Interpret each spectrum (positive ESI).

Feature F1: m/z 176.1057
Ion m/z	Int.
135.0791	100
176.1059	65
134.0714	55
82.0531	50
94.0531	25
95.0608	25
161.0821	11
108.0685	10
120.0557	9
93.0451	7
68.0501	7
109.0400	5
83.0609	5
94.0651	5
Small ions: 134.0714 C7H8N3+, 120.0557 C6H6N3+, 68.0501 C4H6N+. Formula: undetermined. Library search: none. RT 831 s.

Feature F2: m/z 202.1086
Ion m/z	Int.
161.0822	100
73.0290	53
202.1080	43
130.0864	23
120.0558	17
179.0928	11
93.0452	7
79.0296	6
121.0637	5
Tentative composition C10H12N5+. This spectrum alone may not be enough to confirm it. RT 832 s.
Peaks: 202.1080: precursor; 161.0822: C8H9N4+; 120.0558: C6H6N3+; 93.0452: C5H5N2+; 79.0296: C4H3N2+

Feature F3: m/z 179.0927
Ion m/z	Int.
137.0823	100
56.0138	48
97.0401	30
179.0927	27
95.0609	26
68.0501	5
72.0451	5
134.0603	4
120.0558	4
Ion C8H11N4O+, likely [M+H]+ of C8H10N4O; structure open. Class: Azoles. RT 833 s.
Peaks: 179.0927: precursor; 137.0823: C6H9N4+; 120.0558: C6H6N3+; 97.0401: C4H5N2O+; 95.0609: C5H7N2+; 72.0451: C3H6NO+; 68.0501: C4H6N+; 56.0138: C2H2NO+
Ranked candidates for C8H10N4O [M+H]+: 5-methyl-3-[(4-methylpyrazol-1-yl)methyl]-1,2,4-oxadiazole, Cc1cnn(Cc2noc(C)n2)c1 11%; 5-methyl-3-[(5-methylpyrazol-1-yl)methyl]-1,2,4-oxadiazole, Cc1nc(Cn2nccc2C)no1 5%; 5-methyl-3-[(3-methylpyrazol-1-yl)methyl]-1,2,4-oxadiazole, Cc1ccn(Cc2noc(C)n2)n1 4%; not listed 80%

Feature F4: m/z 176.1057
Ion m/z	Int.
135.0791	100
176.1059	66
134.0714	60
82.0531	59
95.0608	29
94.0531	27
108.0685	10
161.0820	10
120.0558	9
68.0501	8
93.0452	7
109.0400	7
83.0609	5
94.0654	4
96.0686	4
Small ions: 134.0714 C7H8N3+, 120.0558 C6H6N3+, 68.0501 C4H6N+. Formula: undetermined. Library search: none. RT 836 s.

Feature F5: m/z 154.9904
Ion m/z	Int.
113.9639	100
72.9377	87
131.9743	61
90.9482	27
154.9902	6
Likely inorganic or metal-containing ion. RT 839 s.

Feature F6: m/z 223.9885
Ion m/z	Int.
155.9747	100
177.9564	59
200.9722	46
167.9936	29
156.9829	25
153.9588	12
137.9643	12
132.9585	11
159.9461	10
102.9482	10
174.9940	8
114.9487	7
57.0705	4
Likely inorganic or metal-containing ion. RT 843 s.

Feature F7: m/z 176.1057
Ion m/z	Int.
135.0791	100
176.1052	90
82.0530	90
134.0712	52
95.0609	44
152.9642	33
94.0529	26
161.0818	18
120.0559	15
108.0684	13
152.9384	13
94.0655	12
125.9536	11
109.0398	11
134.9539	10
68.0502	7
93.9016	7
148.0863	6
Small ions: 134.0712 C7H8N3+, 120.0559 C6H6N3+, 94.0655 C6H8N+. Formula: undetermined. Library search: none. RT 844 s.

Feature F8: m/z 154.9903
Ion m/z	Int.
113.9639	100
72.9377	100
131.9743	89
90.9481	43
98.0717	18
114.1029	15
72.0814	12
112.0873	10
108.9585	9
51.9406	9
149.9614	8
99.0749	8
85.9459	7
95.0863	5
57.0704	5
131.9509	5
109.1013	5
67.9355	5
Likely inorganic or metal-containing ion. RT 845 s.

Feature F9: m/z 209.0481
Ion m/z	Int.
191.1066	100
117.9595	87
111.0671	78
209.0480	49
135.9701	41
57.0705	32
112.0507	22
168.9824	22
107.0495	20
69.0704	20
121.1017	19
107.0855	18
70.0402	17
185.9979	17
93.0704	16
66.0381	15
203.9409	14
Small ions: 111.0671 C4H7N4+, 107.0495 C7H7O+, 93.0704 C7H9+, 70.0402 C2H4N3+, 69.0704 C5H9+, 57.0705 C4H9+. Formula: undetermined. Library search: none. RT 845 s.

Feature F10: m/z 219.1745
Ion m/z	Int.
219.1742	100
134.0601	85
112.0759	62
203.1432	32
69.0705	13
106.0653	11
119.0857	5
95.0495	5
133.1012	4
Tentative composition C15H23O+. Some main peaks are unassigned, so the spectrum may be mixed. RT 846 s.

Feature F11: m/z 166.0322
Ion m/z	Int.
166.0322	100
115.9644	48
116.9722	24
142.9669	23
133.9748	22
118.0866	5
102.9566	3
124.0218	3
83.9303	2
Likely inorganic or metal-containing ion. RT 847 s.

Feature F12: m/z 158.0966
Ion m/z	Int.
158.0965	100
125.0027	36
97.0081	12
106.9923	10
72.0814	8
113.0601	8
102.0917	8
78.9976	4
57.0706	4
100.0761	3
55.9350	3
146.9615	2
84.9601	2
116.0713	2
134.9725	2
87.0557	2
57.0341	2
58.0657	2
Small ions: 58.0657 C3H8N+. Formula: undetermined. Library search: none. RT 848 s.

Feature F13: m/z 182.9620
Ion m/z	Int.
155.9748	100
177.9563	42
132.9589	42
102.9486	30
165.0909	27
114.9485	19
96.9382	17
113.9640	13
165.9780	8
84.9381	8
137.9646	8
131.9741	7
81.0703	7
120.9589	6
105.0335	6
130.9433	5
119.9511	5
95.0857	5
Likely inorganic or metal-containing ion. RT 848 s.

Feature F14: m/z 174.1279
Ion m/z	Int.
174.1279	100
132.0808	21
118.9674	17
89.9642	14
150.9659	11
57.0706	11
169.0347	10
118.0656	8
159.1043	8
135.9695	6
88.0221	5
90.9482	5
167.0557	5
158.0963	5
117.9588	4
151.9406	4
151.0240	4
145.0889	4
Tentatively 2,2,4-Trimethyl-1,2-dihydroquinoline, CC1=CC(C)(C)Nc2ccccc21 (C12H15N, [M+H]+). RT 849 s.

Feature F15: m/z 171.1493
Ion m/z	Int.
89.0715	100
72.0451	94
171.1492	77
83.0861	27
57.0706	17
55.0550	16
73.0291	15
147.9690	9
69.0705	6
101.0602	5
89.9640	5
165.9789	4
Ion C9H19N2O+, likely [M+H]+ of C9H18N2O; structure open. RT 849 s.
Peaks: 171.1492: precursor; 89.0715: C3H9N2O+; 83.0861: C6H11+; 72.0451: C3H6NO+; 69.0705: C5H9+; 57.0706: C4H9+; 55.0550: C4H7+
Ranked candidates for C9H18N2O [M+H]+: 3-Cyclohexyl-1,1-dimethylurea, CN(C)C(=O)NC1CCCCC1 14%; not listed 86%

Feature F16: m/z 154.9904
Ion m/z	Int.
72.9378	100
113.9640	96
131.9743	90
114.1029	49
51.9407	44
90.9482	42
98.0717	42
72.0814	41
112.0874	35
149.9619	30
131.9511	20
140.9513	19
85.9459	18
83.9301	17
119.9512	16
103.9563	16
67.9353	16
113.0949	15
Probably not a sample metabolite as such: iron adduct ion, FeC4H7N2O+. RT 850 s.

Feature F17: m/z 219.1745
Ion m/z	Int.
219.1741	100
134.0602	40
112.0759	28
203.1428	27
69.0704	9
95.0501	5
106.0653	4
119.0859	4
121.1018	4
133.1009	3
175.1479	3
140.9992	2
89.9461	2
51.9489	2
Tentative composition C15H23O+. RT 852 s.

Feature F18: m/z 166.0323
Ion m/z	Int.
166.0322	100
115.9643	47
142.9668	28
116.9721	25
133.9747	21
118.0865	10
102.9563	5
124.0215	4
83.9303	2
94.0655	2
Likely inorganic or metal-containing ion. RT 853 s.

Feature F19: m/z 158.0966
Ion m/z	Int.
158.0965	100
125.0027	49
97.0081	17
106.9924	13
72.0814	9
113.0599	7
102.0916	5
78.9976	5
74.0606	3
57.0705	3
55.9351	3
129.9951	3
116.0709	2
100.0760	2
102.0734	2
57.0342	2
Small ions: 57.0705 C4H9+. Formula: undetermined. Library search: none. RT 854 s.

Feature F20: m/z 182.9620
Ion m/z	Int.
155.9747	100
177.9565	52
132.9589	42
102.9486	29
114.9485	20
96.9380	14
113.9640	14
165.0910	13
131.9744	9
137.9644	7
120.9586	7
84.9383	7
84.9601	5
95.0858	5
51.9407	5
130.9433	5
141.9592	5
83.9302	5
Likely inorganic or metal-containing ion. RT 854 s.

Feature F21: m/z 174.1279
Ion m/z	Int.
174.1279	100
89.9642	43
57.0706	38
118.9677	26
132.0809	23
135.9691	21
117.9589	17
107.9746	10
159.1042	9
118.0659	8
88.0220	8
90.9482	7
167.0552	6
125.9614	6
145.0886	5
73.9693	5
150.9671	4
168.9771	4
Ion C12H16N+, likely [M+H]+ of C12H15N; structure open. RT 854 s.

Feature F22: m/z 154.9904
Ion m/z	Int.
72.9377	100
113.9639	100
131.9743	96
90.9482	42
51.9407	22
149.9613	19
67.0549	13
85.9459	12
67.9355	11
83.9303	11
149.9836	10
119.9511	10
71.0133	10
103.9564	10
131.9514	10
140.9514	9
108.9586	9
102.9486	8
Likely inorganic or metal-containing ion. RT 857 s.

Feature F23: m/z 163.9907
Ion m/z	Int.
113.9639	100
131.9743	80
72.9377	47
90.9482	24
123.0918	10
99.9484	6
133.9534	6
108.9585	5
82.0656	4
Likely inorganic or metal-containing ion. RT 857 s.

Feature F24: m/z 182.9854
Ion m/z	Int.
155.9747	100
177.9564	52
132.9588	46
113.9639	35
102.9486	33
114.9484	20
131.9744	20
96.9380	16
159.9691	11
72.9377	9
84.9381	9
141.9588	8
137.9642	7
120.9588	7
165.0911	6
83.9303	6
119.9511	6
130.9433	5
Likely inorganic or metal-containing ion. RT 858 s.

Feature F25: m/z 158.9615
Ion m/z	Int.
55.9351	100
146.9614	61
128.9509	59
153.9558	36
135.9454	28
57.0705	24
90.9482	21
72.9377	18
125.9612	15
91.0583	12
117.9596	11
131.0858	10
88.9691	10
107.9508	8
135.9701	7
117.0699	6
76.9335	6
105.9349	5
Likely inorganic or metal-containing ion. RT 859 s.

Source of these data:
Acquired on: Q Exactive HF
Preparation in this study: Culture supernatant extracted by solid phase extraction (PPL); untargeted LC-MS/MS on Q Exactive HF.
Sample metadata: extract: solid phase extraction (PPL); material: culture supernatant
Study: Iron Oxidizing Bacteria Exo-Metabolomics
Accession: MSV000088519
